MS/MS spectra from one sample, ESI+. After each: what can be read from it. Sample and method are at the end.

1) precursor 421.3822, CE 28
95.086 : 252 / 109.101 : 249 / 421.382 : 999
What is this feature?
The ion is C31H49+. This ion alone may not settle the call. Confidence 0.92.
Peak formulas, by exact mass: 95.086 C7H11+; 109.101 C8H13+; 421.382 precursor

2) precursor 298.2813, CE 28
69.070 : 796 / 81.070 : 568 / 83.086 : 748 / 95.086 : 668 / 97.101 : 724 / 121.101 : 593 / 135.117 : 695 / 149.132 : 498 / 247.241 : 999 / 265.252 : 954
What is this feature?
Best ion formula, uncertain: C19H37O2+. The selected precursor is its M+1 isotope peak. Confidence 0.85.

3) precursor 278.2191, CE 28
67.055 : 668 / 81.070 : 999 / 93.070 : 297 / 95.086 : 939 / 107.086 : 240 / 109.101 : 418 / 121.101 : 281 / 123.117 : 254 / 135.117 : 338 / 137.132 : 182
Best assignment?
Tentatively the lipid FA 18:3;O (C18H30O3, [M+H-H2O]+). The selected precursor is its M+1 isotope peak. Confidence 0.67.

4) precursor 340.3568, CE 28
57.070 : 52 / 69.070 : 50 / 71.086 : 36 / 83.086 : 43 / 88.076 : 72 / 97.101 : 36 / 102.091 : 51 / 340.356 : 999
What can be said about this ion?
Tentatively Docosanamide, CCCCCCCCCCCCCCCCCCCCCC(N)=O or a related isomer (C22H45NO, [M+H]+). Confidence 0.63.
Structure candidates for C22H45NO [M+H]+, most likely first: Docosanamide, CCCCCCCCCCCCCCCCCCCCCC(N)=O (0.63); none of these (0.37)
Peak formulas, by exact mass: 57.070 C4H9+; 69.070 C5H9+; 71.086 C5H11+; 83.086 C6H11+; 88.076 C4H10NO+; 97.101 C7H13+; 102.091 C5H12NO+; 340.356 precursor

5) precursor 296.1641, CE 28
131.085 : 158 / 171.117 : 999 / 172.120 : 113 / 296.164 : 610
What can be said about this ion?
Best ion formula, uncertain: C19H22NO2+. Confidence 0.90.
Peak formulas, by exact mass: 131.085 C10H11+ (C9H11NO2 lost); 171.117 C13H15+ (C6H7NO2 lost); 296.164 precursor

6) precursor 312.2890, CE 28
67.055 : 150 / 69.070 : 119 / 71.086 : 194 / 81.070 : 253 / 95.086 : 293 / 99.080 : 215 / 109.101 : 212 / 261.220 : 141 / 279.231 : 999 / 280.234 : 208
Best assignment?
Best ion formula, uncertain: C19H38NO2+. Confidence 0.55.
Peak formulas, by exact mass: 67.055 C5H7+; 69.070 C5H9+; 71.086 C5H11+; 81.070 C6H9+; 95.086 C7H11+; 99.080 C6H11O+; 109.101 C8H13+

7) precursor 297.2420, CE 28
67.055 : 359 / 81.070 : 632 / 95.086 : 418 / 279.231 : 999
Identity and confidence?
Ion C18H33O3+, likely [M+H]+ of C18H32O3; structure open. Confidence 0.77.
Peak formulas, by exact mass: 67.055 C5H7+; 81.070 C6H9+; 95.086 C7H11+; 279.231 C18H31O2+ (H2O lost)

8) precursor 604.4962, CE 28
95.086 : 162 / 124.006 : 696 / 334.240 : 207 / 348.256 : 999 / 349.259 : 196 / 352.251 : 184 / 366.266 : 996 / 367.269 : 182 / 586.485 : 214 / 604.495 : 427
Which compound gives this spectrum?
Tentatively 3-hydroxy-2-(undecanoylamino)tricosane-1-sulfonic acid, CCCCCCCCCCCCCCCCCCCCC(O)C(CS(=O)(=O)O)NC(=O)CCCCCCCCCC or a related isomer (C34H69NO5S, [M+H]+). Confidence 0.52.
Peak formulas, by exact mass: 95.086 C7H11+; 124.006 C2H6NO3S+; 334.240 C17H36NO3S+; 348.256 C18H38NO3S+; 352.251 C17H38NO4S+; 366.266 C18H40NO4S+; 586.485 C34H68NO4S+ (H2O lost); 604.495 precursor

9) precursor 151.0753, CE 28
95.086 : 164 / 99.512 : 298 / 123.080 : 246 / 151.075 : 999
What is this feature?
Best ion formula, uncertain: C9H11O2+. Possibly formed in the source. Confidence 0.73.
Peak formulas, by exact mass: 95.086 C7H11+ (C2O2 lost); 123.080 C8H11O+ (CO lost); 151.075 precursor

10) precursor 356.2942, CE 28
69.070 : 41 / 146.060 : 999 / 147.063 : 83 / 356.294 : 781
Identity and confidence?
Best ion formula, uncertain: C24H38NO+. Confidence 0.89.
Structure candidates for C24H37NO [M+H]+, most likely first: 2-cyclobutyl-1-dodecylindol-4-ol, CCCCCCCCCCCCn1c(C2CCC2)cc2c(O)cccc21 (0.11); none of these (0.89)
Peak formulas, by exact mass: 69.070 C5H9+; 146.060 C9H8NO+; 356.294 precursor

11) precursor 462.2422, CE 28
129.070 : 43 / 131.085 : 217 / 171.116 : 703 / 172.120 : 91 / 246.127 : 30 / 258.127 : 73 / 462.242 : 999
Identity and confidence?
Candidate ion formulas, none certain: C32H32NO2+ 0.83. If right, neutral C32H31NO2, [M+H]+. Under C32H32NO2+: peaks explained: 258.127 C19H16N+, 246.127 C18H16N+, 171.116 C13H15+, 131.085 C10H11+, 129.070 C10H9+.

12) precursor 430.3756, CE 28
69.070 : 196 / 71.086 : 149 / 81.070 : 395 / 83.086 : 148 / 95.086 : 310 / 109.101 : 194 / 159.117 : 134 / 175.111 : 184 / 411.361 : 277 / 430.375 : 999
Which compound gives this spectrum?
Ion C29H49O2+, likely [M+H]+ of C29H48O2; structure open. The selected precursor is its M+1 isotope peak. Confidence 0.87.

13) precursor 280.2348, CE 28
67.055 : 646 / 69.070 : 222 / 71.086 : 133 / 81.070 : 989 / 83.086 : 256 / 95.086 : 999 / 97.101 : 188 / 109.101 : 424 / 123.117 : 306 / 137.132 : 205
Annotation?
The ion is C18H31O2+. The selected precursor is its M+1 isotope peak. Confidence 0.98.

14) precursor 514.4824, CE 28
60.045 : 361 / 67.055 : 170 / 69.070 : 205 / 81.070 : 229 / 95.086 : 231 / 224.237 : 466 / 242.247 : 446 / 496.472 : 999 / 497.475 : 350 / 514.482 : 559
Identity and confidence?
Tentatively the lipid Cer 31:0;O3 (C31H63NO4, [M+H]+). Confidence 0.66.
Peak formulas, by exact mass: 60.045 C2H6NO+; 67.055 C5H7+; 69.070 C5H9+; 81.070 C6H9+; 95.086 C7H11+; 224.237 C15H30N+; 242.247 C15H32NO+; 496.472 C31H62NO3+ (H2O lost); 514.482 precursor

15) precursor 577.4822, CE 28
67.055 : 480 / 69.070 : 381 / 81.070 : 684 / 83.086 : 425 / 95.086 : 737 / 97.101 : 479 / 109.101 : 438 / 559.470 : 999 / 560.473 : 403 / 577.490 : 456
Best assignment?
Best ion formula, uncertain: C36H65O5+. This spectrum alone may not be enough to confirm it. Confidence 0.71.
Peak formulas, by exact mass: 67.055 C5H7+; 69.070 C5H9+; 81.070 C6H9+; 83.086 C6H11+; 95.086 C7H11+; 97.101 C7H13+; 109.101 C8H13+; 559.470 C36H63O4+ (H2O lost)

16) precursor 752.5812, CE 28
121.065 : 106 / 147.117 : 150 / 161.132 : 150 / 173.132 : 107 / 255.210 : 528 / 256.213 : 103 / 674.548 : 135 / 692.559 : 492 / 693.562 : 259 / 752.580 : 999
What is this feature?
Mass differences fit C2H4O2 to 692.559. Small ions: 173.132 C13H17+, 161.132 C12H17+, 147.117 C11H15+, 121.065 C8H9O+.

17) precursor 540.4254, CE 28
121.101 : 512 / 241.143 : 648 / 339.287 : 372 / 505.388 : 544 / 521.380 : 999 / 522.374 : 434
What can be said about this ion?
Best ion formula, uncertain: C31H58NO6+.

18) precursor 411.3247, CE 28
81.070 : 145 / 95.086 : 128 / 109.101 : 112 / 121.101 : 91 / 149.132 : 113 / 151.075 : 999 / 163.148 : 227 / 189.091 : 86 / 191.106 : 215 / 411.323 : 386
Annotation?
Tentatively beta-Tocotrienol, CC(C)=CCCC(C)=CCCC(C)=CCCC1(C)CCc2c(C)c(O)cc(C)c2O1 or a related isomer (C28H42O2, [M+H]+). Likely class: Prenol lipids. Confidence 0.50.
Structure candidates for C28H42O2 [M+H]+, most likely first: beta-Tocotrienol, CC(C)=CCCC(C)=CCCC(C)=CCCC1(C)CCc2c(C)c(O)cc(C)c2O1 (0.28); gamma-Tocotrienol, CC(C)=CCCC(C)=CCCC(C)=CCCC1(C)CCc2cc(O)c(C)c(C)c2O1 (0.11); CC(C)=CCCC(C)=CCCC(C)=CCCC1(C)CCc2c(cc(C)c(O)c2C)O1 (0.06); CC(C)=CCCC(C)=CCCC(C)=CCCC1(C)CCc2cc(C)c(C)c(O)c2O1 (0.05); 2,3-dimethyl-6-geranylgeranyl-1,4-benzoquinol, CC(C)=CCCC(C)=CCCC(C)=CCCC(C)=CCc1cc(O)c(C)c(C)c1O (0.03); none of these (0.47)
Peak formulas, by exact mass: 81.070 C6H9+; 95.086 C7H11+; 109.101 C8H13+; 121.101 C9H13+; 149.132 C11H17+; 151.075 C9H11O2+; 163.148 C12H19+; 189.091 C12H13O2+; 191.106 C12H15O2+; 411.323 precursor

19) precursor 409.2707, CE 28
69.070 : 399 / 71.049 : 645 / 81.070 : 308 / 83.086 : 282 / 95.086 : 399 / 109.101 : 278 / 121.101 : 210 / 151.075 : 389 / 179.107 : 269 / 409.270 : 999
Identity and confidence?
Likely Di(2-ethylhexyl) adipate, CCCCC(CC)COC(=O)CCCCC(=O)OCC(CC)CCCC (C22H42O4, [M+K]+). This ion alone may not settle the call. Confidence 0.79.
Peak formulas, by exact mass: 69.070 C5H9+; 71.049 C4H7O+; 81.070 C6H9+; 83.086 C6H11+; 95.086 C7H11+; 109.101 C8H13+; 121.101 C9H13+; 151.075 C9H11O2+; 179.107 C11H15O2+; 409.270 precursor

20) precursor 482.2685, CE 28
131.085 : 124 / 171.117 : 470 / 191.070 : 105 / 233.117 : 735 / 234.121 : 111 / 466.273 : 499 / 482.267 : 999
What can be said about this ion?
Small ions: 171.117 C13H15+, 131.085 C10H11+.

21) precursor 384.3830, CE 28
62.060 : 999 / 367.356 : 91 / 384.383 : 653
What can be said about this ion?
The ion is C24H50NO2+. Confidence 0.99.
Structure candidates for C24H49NO2 [M+H]+, most likely first: NAE 22:0, CCCCCCCCCCCCCCCCCCCCCC(=O)NCCO (0.16); none of these (0.84)
Peak formulas, by exact mass: 62.060 C2H8NO+; 367.356 C24H47O2+ (NH3 lost); 384.383 precursor

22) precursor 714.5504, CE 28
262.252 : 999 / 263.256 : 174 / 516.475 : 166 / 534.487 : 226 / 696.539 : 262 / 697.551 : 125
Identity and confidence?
Tentatively the lipid HexCer 34:2;O3 (C40H75NO9, [M+H]+). Confidence 0.50.
Peak formulas, by exact mass: 262.252 C18H32N+; 534.487 C34H64NO3+ (C6H12O6 lost); 696.539 C40H74NO8+ (H2O lost)

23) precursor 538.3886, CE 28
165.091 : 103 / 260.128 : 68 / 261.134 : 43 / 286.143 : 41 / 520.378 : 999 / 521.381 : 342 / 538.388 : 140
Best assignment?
Best ion formula, uncertain: C34H52NO4+. Confidence 0.71.
Peak formulas, by exact mass: 165.091 C10H13O2+; 260.128 C15H18NO3+; 286.143 C17H20NO3+; 520.378 C34H50NO3+ (H2O lost); 538.388 precursor

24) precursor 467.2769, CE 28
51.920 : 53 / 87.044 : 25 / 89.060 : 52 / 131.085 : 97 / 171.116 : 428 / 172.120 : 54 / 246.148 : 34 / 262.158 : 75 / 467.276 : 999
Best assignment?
The ion is C32H36NO2+. The selected precursor is its M+1 isotope peak. Confidence 0.95.

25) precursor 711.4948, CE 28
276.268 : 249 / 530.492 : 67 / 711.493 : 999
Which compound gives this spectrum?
The ion is C42H72KO6+. This ion alone may not settle the call.

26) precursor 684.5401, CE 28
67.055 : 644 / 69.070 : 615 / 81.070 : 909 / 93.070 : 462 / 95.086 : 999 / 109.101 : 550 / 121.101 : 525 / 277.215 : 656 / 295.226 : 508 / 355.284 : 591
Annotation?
Best ion formula, uncertain: C39H74NO8+.
Peak formulas, by exact mass: 67.055 C5H7+; 69.070 C5H9+; 81.070 C6H9+; 93.070 C7H9+; 95.086 C7H11+; 109.101 C8H13+; 121.101 C9H13+; 277.215 C18H29O2+; 355.284 C21H39O4+

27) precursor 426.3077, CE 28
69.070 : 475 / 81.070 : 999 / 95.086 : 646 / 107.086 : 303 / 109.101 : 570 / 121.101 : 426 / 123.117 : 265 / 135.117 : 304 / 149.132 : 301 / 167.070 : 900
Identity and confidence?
Small ions: 149.132 C11H17+, 135.117 C10H15+, 123.117 C9H15+, 121.101 C9H13+, 109.101 C8H13+, 107.086 C8H11+, 95.086 C7H11+, 81.070 C6H9+, 69.070 C5H9+.

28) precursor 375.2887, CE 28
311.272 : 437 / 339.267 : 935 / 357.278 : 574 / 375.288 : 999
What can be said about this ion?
Ion C24H39O3+, likely [M+H]+ of C24H38O3; structure open. Likely class: Steroids and steroid derivatives. Confidence 0.85.
Structure candidates for C24H38O3 [M+H]+, most likely first: CC1CCC(=O)OC2CC3C(CCC4CC(O)CCC43C)C3CCC1C23C (0.06); CC(CCC=O)C1CCC2C3CCC4CC(O)CCC4(C)C3CC(=O)C12C (0.05); CC(CCC(=O)O)C1CCC2C3CCC4CCCCC4(C)C3CC(=O)C12C (0.05); none of these (0.84)
Peak formulas, by exact mass: 339.267 C24H35O+ (2 H2O lost); 357.278 C24H37O2+ (H2O lost); 375.288 precursor

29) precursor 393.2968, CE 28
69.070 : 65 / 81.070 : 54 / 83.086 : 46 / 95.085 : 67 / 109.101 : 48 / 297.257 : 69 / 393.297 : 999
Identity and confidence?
Likely Di(2-ethylhexyl) adipate, CCCCC(CC)COC(=O)CCCCC(=O)OCC(CC)CCCC (C22H42O4, [M+Na]+). Likely class: Fatty Acyls. This ion alone may not settle the call. Confidence 0.83.
Peak formulas, by exact mass: 69.070 C5H9+; 81.070 C6H9+; 83.086 C6H11+; 95.085 C7H11+; 109.101 C8H13+; 297.257 C22H33+ (H9NaO4 lost); 393.297 precursor

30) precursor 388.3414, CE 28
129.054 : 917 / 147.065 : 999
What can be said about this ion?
Tentatively Di(2-ethylhexyl) adipate, CCCCC(CC)COC(=O)CCCCC(=O)OCC(CC)CCCC (C22H42O4, [M+NH4]+). This ion alone may not settle the call. Confidence 0.51.
Peak formulas, by exact mass: 129.054 C6H9O3+; 147.065 C6H11O4+
